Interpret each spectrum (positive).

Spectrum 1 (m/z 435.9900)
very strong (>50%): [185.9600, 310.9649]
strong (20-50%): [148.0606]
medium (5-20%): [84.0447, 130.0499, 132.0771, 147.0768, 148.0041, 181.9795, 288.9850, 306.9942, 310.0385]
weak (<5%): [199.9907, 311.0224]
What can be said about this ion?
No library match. No formula scored well. Small ions: 147.0768 C5H11N2O3+, 130.0499 C5H8NO3+, 84.0447 C4H6NO+. tR 0.3 min.

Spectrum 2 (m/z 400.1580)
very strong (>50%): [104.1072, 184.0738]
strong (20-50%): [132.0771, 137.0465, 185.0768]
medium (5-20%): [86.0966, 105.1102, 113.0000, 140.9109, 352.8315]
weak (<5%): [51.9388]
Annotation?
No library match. No formula scored well. Small ions: 104.1072 C5H14NO+, 86.0966 C5H12N+. Commonly read as 104.1072 (choline), though other structures fit. tR 0.4 min.

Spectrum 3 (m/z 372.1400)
very strong (>50%): [104.1071 [C5H14NO+], 184.0734 [C5H15NO4P+]]
medium (5-20%): [86.0964 [C5H12N+], 115.0391 [C5H7O3+], 372.1401 [C13H27NO9P+ precursor]]
weak (<5%): [105.1105, 123.0552, 184.0975 [C9H14NO3+], 216.9791, 275.1065, 307.0656]
What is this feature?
Likely formula C13H26NO9P ([M+H]+, ion C13H27NO9P+). Class: Glycerophospholipids. tR 0.4 min.

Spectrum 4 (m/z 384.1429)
very strong (>50%): [104.1072 [C5H14NO+], 184.0735 [C5H15NO4P+]]
medium (5-20%): [86.0967 [C5H12N+], 124.9996 [C2H6O4P+]]
weak (<5%): [59.9375, 69.9548, 87.9499, 134.0271]
What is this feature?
A weak lead: LPC 6:2;O2, C14H26NO9P, [M+H]+. tR 0.4 min.

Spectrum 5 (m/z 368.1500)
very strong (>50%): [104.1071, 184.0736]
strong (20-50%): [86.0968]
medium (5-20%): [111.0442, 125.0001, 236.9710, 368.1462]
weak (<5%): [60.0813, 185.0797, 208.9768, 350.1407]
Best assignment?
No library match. No formula scored well. Small ions: 111.0442 C6H7O2+, 104.1071 C5H14NO+, 86.0968 C5H12N+. Commonly read as 104.1071 (choline), though other structures fit. tR 0.4 min.

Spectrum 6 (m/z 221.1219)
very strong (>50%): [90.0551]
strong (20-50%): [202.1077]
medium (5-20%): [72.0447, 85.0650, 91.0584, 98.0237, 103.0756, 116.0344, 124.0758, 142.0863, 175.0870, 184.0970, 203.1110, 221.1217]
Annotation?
[M+H]+ of C9H17NO5, probably pantothenic acid, CC(C)(CO)C(O)C(=O)NCCC(=O)O. What was isolated is the M+1 isotope of that ion. tR 0.6 min.

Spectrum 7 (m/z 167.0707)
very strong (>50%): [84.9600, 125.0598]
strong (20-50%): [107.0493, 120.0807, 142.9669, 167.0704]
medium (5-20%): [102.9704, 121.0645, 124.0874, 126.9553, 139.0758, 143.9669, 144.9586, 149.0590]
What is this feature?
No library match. No formula scored well. Neutral losses: C2H2O to 125.0598, C2H4O2 to 107.0493. Small ions: 139.0758 C8H11O2+, 125.0598 C7H9O2+, 107.0493 C7H7O+. tR 0.6 min.

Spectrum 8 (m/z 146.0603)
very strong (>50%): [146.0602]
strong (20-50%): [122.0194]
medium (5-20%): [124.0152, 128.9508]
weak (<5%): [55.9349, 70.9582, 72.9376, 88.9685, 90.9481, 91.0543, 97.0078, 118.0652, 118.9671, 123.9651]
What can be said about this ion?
Ion formula C9H8NO+; adduct and structure open. A better scan would help confirm this. tR 1.0 min.

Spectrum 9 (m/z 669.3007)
very strong (>50%): [70.0656 [C4H8N+], 110.0713 [C5H8N3+], 235.1196 [C11H15N4O2+], 288.1446]
strong (20-50%): [284.1238 [C12H18N3O5+]]
medium (5-20%): [120.0811 [C8H10N+], 141.1026 [C7H13N2O+], 162.1024 [C9H12N3+], 169.0969 [C8H13N2O2+], 169.1160, 264.8478, 445.7978, 465.7531, 470.6639]
Which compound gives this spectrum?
Tentative composition C31H41N8O9+. tR 2.2 min.

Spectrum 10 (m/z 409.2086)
very strong (>50%): [129.1024 [C6H13N2O+]]
strong (20-50%): [84.0810 [C5H10N+], 209.0917 [C10H13N2O3+], 226.1205]
medium (5-20%): [86.0965 [C5H12N+], 99.9573, 104.1073 [C5H14NO+], 182.8390, 184.0742, 222.2750, 244.1285 [C10H18N3O4+], 322.9916, 406.0073]
weak (<5%): [60.0452 [C2H6NO+]]
Identity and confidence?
[M+H]+ of C19H28N4O6; a weak lead is Asp-Lys-Phe, NCCCCC(NC(=O)C(N)CC(=O)O)C(=O)NC(Cc1ccccc1)C(=O)O or something close to it. Class: Polypeptides. tR 2.4 min.
Candidates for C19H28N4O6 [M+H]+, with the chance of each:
- Asp-Lys-Phe, NCCCCC(NC(=O)C(N)CC(=O)O)C(=O)NC(Cc1ccccc1)C(=O)O 70%
- none of these 30%

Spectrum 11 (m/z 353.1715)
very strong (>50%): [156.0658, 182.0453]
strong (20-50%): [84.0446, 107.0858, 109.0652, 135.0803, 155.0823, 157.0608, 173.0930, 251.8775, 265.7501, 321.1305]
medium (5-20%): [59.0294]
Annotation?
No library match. Formula candidates: C17H25N2O6+, score 0.23. Small ions: 157.0608 C6H9N2O3+, 156.0658 C7H10NO3+, 109.0652 C7H9O+, 107.0858 C8H11+, 84.0446 C4H6NO+. Commonly read as 84.0446 (glutamate or glutamine fragment), though other structures fit. tR 2.4 min.

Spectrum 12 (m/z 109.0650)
very strong (>50%): [109.0650 [C7H9O+ precursor]]
strong (20-50%): [67.0547 [C5H7+], 79.0545 [C6H7+], 81.0701 [C6H9+]]
medium (5-20%): [53.0392 [C4H5+], 81.0338 [C5H5O+], 86.9929, 87.0043, 94.0414 [C6H6O+•], 105.0034]
weak (<5%): [68.9825, 72.9375, 100.0243, 107.0854]
Best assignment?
Likely formula C7H8O ([M+H]+, ion C7H9O+). tR 2.5 min.

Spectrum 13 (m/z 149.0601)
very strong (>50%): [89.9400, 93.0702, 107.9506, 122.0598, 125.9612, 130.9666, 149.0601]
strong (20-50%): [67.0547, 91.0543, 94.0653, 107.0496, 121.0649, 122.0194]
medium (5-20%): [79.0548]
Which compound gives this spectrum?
Tentative composition C9H9O2+. May be an in-source fragment. tR 2.6 min.

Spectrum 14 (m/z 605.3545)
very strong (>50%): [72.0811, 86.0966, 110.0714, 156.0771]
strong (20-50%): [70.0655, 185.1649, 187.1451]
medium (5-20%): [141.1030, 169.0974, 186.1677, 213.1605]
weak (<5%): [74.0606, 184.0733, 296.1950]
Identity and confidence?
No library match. No formula scored well. Small ions: 169.0974 C8H13N2O2+, 156.0771 C6H10N3O2+, 141.1030 C7H13N2O+, 110.0714 C5H8N3+, 86.0966 C5H12N+, 72.0811 C4H10N+, 70.0655 C4H8N+. Commonly read as 110.0714 (histidine immonium), 70.0655 (proline immonium), though other structures fit. tR 2.8 min.

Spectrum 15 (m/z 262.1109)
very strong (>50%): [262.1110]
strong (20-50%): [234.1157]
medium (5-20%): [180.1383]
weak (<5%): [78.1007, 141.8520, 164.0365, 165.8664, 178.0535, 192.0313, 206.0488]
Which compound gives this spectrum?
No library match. Formula candidates: C11H20NO4S+, score 0.70. If right, neutral C11H19NO4S, [M+H]+. Assuming C11H20NO4S+: main product ions: 234.1157 C10H20NO3S+, 206.0488 C7H12NO4S+, 180.1383 C11H18NO+, 178.0535 C6H12NO3S+. Neutral losses: CO to 234.1157, C4H8 to 206.0488. tR 2.9 min.

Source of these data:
Organism: Mus musculus
Mass spectrometer: Q Exactive
Preparation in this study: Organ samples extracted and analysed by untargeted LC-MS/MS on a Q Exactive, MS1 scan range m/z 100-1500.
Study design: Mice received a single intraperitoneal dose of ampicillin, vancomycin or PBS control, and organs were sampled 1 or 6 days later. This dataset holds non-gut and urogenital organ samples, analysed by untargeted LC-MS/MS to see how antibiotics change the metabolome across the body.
Sample metadata: sex: female
Study: ABX 3D Mouse Plates 22-28
